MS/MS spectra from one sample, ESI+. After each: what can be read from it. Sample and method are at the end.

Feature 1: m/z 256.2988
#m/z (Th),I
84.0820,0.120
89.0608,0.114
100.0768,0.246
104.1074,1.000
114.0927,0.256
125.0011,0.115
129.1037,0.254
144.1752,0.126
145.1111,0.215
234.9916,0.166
Tentative composition C17H38N+. This scan alone may not settle the call. It comes off at 16 s.

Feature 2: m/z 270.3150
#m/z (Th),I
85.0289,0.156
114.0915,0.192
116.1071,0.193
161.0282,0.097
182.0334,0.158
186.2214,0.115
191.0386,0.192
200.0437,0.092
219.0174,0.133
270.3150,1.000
Tentative composition C18H40N+. This scan alone may not settle the call. It comes off at 17 s.

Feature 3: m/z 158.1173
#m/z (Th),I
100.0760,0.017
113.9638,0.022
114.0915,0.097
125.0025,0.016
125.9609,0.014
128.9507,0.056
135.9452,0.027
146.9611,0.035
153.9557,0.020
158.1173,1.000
Ion formula C8H16NO2+; adduct and structure open. This scan alone may not settle the call. It comes off at 17 s.

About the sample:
Organism: Homo sapiens
Instrument: Q Exactive
Preparation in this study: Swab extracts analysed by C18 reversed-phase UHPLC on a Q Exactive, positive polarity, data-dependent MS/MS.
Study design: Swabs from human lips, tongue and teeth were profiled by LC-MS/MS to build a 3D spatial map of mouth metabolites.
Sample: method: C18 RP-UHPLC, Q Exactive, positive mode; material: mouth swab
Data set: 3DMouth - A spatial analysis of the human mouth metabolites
